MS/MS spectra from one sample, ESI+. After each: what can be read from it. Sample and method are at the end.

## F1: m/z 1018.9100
293.241	1
311.277	2
649.605	5
650.598	1
651.620	9
652.671	3
653.647	1
673.718	100	C47H93O+
674.611	2
719.705	17	C51H91O+
733.689	2
734.787	2
735.800	3
736.744	3
983.929	2
1000.958	6
1001.974	43
1002.882	1
Annotation: Ion formula probably C67H120NO5+. Retention 73.3 min.

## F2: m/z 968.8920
312.270	1
591.638	4
593.701	2
599.625	1
600.630	1
601.626	1
613.621	3
619.666	37
620.588	1
621.703	9
622.727	29
623.707	28
627.684	2
629.615	1
639.767	1
641.664	4
647.692	2
653.640	3
655.634	3
666.690	2
667.673	4
669.682	10
681.703	2
682.702	1
683.658	3
685.705	2
694.766	2
695.715	10
709.693	2
710.687	2
711.702	4
723.755	1
933.838	1
950.163	2
951.896	100	C63H117NO4+•
952.607	2
Annotation: Ion formula probably C63H118NO5+. A better scan would help confirm this. Retention 73.4 min.

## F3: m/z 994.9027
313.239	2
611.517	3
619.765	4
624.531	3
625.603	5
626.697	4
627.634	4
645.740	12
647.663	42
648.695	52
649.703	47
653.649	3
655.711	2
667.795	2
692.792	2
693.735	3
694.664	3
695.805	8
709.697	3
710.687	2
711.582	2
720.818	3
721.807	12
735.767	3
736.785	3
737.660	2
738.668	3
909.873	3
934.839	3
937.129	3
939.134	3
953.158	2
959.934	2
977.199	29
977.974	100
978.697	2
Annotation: Ion formula probably C65H118NO5+. What was isolated is the M+2 isotope of that ion. Retention 73.4 min.

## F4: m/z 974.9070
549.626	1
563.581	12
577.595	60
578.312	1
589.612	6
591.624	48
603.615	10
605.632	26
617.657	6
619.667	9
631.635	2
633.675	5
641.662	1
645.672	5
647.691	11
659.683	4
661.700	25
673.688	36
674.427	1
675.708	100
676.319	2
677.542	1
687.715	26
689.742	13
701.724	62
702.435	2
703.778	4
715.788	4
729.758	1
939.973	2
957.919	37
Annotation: Ion formula probably C62H120NO6+. Retention 73.4 min.

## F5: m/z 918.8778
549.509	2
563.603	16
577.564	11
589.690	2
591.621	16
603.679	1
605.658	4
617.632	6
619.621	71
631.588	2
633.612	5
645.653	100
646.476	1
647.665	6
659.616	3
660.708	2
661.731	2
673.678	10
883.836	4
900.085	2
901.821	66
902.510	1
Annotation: Ion formula probably C59H116NO5+. A better scan would help confirm this. Retention 73.5 min.

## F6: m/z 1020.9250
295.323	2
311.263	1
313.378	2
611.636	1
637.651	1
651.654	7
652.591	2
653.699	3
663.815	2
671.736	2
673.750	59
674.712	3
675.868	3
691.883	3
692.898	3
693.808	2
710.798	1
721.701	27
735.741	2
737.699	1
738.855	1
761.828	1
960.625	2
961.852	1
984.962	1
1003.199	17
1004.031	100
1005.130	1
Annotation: Ion formula probably C67H122NO5+. A better scan would help confirm this. Retention 73.5 min.

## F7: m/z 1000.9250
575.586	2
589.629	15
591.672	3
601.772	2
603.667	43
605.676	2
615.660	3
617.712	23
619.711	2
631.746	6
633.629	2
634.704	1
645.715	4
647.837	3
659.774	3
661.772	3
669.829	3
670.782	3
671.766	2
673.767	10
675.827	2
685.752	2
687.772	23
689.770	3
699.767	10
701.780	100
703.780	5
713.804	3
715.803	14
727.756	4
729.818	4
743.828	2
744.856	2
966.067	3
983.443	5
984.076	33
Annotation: Ion formula probably C64H122NO6+. A better scan would help confirm this. Retention 73.5 min.

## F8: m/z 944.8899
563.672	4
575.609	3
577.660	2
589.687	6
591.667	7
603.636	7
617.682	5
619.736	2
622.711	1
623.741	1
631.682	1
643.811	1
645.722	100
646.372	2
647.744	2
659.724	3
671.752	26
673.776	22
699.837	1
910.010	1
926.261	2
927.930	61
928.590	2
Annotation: Ion formula probably C61H118NO5+. A better scan would help confirm this. Retention 73.5 min.

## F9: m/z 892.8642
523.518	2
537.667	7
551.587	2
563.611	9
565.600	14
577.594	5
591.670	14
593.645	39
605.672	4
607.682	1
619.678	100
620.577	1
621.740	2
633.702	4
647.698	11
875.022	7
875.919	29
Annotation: Ion formula probably C57H114NO5+. A better scan would help confirm this. Retention 73.6 min.

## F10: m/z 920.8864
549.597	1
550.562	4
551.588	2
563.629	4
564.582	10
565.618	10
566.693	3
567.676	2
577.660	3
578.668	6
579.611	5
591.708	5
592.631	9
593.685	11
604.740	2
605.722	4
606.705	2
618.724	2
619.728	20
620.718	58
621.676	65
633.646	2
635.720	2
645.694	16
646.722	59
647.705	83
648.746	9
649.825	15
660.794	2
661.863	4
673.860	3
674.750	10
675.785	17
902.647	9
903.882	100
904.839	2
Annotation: Ion formula probably C59H116NO5+. What was isolated is the M+2 isotope of that ion. Retention 73.6 min.

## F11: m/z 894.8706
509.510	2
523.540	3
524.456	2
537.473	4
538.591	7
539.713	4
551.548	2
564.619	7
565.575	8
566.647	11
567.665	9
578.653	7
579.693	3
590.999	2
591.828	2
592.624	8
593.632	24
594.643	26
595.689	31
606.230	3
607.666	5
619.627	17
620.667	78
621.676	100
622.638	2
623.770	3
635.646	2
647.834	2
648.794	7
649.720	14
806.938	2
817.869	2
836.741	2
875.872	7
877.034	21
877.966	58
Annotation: Ion formula probably C57H114NO5+. What was isolated is the M+2 isotope of that ion. Retention 73.6 min.

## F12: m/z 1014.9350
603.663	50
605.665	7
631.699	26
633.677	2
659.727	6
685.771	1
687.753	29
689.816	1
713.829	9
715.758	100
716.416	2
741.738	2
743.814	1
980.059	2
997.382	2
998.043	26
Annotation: Ion formula probably C65H124NO6+. Retention 73.6 min.

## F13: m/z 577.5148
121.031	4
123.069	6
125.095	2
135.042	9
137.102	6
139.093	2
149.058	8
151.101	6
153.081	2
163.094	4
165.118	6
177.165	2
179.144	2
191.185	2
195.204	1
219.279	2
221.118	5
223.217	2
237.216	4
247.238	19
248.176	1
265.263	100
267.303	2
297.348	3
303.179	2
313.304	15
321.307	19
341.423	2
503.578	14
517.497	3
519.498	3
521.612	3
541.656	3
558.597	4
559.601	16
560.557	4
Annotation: The ion is C37H69O4+. A better scan would help confirm this. Retention 73.7 min.

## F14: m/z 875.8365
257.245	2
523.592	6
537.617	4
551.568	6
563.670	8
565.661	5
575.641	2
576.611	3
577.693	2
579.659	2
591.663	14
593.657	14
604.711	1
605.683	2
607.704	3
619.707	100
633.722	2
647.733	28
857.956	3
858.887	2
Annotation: The ion is C57H111O5+. A better scan would help confirm this. Retention 73.7 min.

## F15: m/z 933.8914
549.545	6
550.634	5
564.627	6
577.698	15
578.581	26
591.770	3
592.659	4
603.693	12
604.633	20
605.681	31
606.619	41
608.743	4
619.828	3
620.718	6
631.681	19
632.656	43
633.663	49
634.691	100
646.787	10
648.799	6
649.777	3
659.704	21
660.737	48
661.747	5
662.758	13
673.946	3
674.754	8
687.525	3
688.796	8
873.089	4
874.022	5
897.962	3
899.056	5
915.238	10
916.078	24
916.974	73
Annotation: Ion formula probably C59H117N2O5+. A better scan would help confirm this. Retention 73.7 min.

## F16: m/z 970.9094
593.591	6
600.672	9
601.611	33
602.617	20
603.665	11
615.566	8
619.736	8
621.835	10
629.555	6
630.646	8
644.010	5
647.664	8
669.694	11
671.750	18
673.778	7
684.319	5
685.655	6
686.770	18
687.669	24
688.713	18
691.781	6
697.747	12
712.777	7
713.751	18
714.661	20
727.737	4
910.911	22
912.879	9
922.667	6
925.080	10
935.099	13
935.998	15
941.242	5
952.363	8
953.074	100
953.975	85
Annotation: Ion formula probably C63H120NO5+. A better scan would help confirm this. Retention 73.8 min.

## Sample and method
Sample origin: Homo sapiens
Instrument: LTQ Orbitrap Velos
Run details: treatment: mock infection; method: lipidomics, positive mode; material: Calu-3 2B4 cells; time: 24 hours
Dataset: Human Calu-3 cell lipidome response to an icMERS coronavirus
